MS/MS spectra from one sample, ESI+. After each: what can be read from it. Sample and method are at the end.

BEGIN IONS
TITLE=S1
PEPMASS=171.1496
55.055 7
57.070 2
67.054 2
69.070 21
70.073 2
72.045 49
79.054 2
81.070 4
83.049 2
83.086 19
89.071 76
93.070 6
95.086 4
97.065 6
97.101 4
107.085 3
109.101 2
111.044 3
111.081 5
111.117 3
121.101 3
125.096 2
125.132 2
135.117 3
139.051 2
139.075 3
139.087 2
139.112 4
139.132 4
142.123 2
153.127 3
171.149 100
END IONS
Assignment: Tentatively 3-Cyclohexyl-1,1-dimethylurea, CN(C)C(=O)NC1CCCCC1 (C9H18N2O, [M+H]+). Estimated probability 0.60. Retention time: 15.0 min.
Peak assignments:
171.149: C9H19N2O+ (precursor)
111.081: C7H11O+ loss of C2H8N2
97.101: C7H13+ loss of C2H6N2O
97.065: C6H9O+ loss of C3H10N2
95.086: C7H11+ loss of C2H8N2O
93.070: C7H9+ loss of C2H10N2O
89.071: C3H9N2O+ loss of C6H10
83.086: C6H11+ loss of C3H8N2O
81.070: C6H9+ loss of C3H10N2O
72.045: C3H6NO+ loss of C6H13N
69.070: C5H9+
55.055: C4H7+
Chance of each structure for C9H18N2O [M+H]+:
3-Cyclohexyl-1,1-dimethylurea, CN(C)C(=O)NC1CCCCC1, p=0.60
other, p=0.40

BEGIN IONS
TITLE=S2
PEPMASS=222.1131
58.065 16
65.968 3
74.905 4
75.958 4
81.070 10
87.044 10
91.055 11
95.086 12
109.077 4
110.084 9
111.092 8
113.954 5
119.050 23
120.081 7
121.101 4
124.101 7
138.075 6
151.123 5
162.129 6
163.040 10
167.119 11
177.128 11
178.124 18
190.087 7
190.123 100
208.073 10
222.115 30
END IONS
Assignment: Ion formula probably C12H16NO3+. Retention time: 15.0 min.

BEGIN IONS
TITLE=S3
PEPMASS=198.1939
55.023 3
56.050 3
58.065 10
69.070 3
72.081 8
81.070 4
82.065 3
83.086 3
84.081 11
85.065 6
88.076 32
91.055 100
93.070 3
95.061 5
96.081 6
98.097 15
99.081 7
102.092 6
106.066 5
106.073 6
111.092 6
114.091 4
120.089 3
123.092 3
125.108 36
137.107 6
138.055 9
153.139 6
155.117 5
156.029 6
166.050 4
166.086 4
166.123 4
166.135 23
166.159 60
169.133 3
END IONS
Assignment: Not annotated. Retention time: 15.1 min.

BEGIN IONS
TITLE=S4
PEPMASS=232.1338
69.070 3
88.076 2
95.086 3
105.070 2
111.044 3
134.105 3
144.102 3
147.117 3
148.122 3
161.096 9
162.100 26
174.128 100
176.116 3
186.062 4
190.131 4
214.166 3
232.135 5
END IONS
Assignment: Low-mass fragments fit 174.128 C12H16N+. Formula candidates: C14H18NO2+ 0.47. Retention time: 15.2 min.

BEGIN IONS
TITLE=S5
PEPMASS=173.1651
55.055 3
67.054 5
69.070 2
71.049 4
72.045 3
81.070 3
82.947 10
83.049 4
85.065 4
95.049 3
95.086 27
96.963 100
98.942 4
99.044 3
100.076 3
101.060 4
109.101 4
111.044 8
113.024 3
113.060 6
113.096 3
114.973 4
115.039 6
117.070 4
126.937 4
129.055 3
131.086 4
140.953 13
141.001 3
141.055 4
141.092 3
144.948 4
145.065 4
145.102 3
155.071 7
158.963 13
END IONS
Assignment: Likely formula C9H20N2O ([M+H]+, ion C9H21N2O+). Retention time: 15.3 min.

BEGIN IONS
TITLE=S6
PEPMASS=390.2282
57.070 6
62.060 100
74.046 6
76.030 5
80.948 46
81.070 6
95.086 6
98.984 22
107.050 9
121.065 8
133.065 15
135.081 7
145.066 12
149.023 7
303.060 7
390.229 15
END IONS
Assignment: Ion formula probably C22H32NO5+. This scan alone may not settle the call. Estimated probability 0.74. Retention time: 15.3 min.
Peak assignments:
390.229: C22H32NO5+ (precursor)
149.023: C8H5O3+
145.066: C10H9O+
135.081: C9H11O+
133.065: C9H9O+
121.065: C8H9O+
107.050: C7H7O+
95.086: C7H11+
81.070: C6H9+
62.060: C2H8NO+
57.070: C4H9+

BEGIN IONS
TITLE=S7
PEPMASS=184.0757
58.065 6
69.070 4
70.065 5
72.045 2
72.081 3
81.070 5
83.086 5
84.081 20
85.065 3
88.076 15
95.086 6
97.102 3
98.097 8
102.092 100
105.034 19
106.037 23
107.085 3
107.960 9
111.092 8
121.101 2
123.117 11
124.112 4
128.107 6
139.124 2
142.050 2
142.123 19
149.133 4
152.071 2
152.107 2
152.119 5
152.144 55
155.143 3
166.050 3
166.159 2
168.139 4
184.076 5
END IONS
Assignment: Low-mass fragments fit 111.092 C6H11N2+, 102.092 C5H12NO+, 88.076 C4H10NO+, 58.065 C3H8N+. Retention time: 15.3 min.

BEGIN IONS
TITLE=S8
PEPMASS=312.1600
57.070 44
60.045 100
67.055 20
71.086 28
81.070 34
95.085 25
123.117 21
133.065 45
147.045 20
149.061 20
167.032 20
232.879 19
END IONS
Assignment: The ion is C19H22NO3+. This scan alone may not settle the call. Estimated probability 0.94. Retention time: 15.3 min.
Peak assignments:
149.061: C9H9O2+
147.045: C9H7O2+
133.065: C9H9O+
123.117: C9H15+
95.085: C7H11+
81.070: C6H9+
71.086: C5H11+
67.055: C5H7+
60.045: C2H6NO+
57.070: C4H9+

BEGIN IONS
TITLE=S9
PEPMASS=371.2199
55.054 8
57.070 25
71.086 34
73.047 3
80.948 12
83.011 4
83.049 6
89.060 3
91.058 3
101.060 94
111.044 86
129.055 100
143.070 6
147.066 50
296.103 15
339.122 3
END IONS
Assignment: Low-mass fragments fit 147.066 C6H11O4+, 143.070 C7H11O3+, 129.055 C6H9O3+, 111.044 C6H7O2+, 101.060 C5H9O2+, 83.049 C5H7O+, 71.086 C5H11+, 57.070 C4H9+, 55.054 C4H7+. Formula candidates: C16H36O7P+ 0.44. Retention time: 15.5 min.

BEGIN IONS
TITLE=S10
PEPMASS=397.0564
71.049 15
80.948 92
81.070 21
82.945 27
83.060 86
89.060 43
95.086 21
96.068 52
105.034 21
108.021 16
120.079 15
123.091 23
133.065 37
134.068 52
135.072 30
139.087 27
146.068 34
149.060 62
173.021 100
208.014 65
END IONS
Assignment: [M+H]+ of C16H11ClF6N2O, probably Fluopyram, O=C(NCCc1ncc(C(F)(F)F)cc1Cl)c1ccccc1C(F)(F)F. Likely class: Benzene and substituted derivatives. Estimated probability 0.70. Retention time: 15.6 min.
Peak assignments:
208.014: C8H6ClF3N+ (piece *CCc1ncc(C(F)(F)F)cc1Cl)
139.087: C7H11N2O+
133.065: C9H9O+
123.091: C7H11N2+
108.021: C3H7ClNO+
105.034: C7H5O+ benzoyl
95.086: C7H11+
83.060: C4H7N2+
81.070: C6H9+
71.049: C4H7O+
Chance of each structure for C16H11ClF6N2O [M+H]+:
Fluopyram, O=C(NCCc1ncc(C(F)(F)F)cc1Cl)c1ccccc1C(F)(F)F, p=0.70
other, p=0.30

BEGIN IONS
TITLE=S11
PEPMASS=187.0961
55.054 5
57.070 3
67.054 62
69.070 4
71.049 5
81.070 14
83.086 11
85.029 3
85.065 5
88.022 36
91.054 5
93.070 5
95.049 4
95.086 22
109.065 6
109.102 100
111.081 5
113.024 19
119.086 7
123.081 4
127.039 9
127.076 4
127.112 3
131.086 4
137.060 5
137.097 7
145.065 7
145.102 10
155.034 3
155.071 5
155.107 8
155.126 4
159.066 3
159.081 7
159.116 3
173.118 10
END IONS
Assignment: Low-mass fragments fit 155.107 C9H15O2+, 137.097 C9H13O+, 127.039 C6H7O3+, 119.086 C9H11+, 113.024 C5H5O3+, 111.081 C7H11O+, 109.102 C8H13+, 109.065 C7H9O+, 95.086 C7H11+, 83.086 C6H11+, 81.070 C6H9+, 71.049 C4H7O+, 67.054 C5H7+. Retention time: 15.6 min.

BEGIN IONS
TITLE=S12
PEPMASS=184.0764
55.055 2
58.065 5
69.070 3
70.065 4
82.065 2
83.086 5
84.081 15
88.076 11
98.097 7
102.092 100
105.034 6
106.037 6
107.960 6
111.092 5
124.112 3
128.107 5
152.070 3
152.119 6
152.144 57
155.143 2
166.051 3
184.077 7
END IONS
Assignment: Low-mass fragments fit 111.092 C6H11N2+, 88.076 C4H10NO+, 58.065 C3H8N+. Retention time: 15.8 min.

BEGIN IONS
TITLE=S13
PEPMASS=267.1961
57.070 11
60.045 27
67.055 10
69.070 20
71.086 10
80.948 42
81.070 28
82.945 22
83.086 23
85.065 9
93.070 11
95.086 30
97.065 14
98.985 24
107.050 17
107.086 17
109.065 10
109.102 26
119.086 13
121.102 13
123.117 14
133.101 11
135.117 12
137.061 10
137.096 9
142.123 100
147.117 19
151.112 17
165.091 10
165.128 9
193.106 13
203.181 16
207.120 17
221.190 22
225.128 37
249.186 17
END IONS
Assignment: Likely formula C16H26O3 ([M+H]+, ion C16H27O3+). This scan alone may not settle the call. Estimated probability 0.85. Retention time: 15.9 min.
Peak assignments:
249.186: C16H25O2+ loss of H2O
221.190: C15H25O+ loss of CH2O2
203.181: C15H23+ loss of CH2O2 + H2O
165.128: C11H17O+
165.091: C10H13O2+
151.112: C10H15O+
147.117: C11H15+
137.096: C9H13O+
137.061: C8H9O2+
135.117: C10H15+
133.101: C10H13+
123.117: C9H15+
121.102: C9H13+
119.086: C9H11+
109.102: C8H13+
109.065: C7H9O+
107.086: C8H11+
107.050: C7H7O+
97.065: C6H9O+
95.086: C7H11+
93.070: C7H9+
85.065: C5H9O+
83.086: C6H11+
81.070: C6H9+
71.086: C5H11+
69.070: C5H9+
67.055: C5H7+
57.070: C4H9+

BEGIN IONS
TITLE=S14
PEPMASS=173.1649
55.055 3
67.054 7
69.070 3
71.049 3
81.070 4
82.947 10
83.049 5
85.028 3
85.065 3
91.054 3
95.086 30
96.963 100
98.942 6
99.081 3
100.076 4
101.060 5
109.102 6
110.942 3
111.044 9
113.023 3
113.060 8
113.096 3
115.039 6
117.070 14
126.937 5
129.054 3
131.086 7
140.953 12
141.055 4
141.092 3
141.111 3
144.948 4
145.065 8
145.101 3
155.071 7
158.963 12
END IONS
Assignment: Likely formula C9H20N2O ([M+H]+, ion C9H21N2O+). Retention time: 15.9 min.

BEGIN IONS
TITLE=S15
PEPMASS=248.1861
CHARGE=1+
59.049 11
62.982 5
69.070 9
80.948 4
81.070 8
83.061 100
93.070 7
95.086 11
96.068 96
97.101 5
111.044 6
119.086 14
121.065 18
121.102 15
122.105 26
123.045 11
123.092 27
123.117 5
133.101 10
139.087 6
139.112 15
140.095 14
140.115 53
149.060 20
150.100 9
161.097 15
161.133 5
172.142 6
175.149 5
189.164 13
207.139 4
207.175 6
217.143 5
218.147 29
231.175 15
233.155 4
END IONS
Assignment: Low-mass fragments fit 123.092 C7H11N2+, 83.061 C4H7N2+, 69.070 C5H9+, 59.049 C3H7O+. Retention time: 16.0 min.

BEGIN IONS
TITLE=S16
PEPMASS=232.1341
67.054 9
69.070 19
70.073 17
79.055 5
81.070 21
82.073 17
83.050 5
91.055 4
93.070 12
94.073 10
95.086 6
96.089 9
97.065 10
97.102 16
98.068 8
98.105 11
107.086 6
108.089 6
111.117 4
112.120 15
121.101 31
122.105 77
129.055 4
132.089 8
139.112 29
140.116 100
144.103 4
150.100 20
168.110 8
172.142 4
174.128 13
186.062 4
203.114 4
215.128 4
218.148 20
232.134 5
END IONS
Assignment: Low-mass fragments fit 174.128 C12H16N+, 139.112 C9H15O+, 121.101 C9H13+, 107.086 C8H11+, 97.102 C7H13+, 97.065 C6H9O+, 95.086 C7H11+, 93.070 C7H9+, 81.070 C6H9+, 79.055 C6H7+, 69.070 C5H9+, 67.054 C5H7+. Retention time: 16.1 min.

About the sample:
Instrument: Q Exactive
Preparation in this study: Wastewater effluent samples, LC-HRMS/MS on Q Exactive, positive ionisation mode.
Run details: material: wastewater effluent; method: positive mode LC-MS/MS Q Exactive
Data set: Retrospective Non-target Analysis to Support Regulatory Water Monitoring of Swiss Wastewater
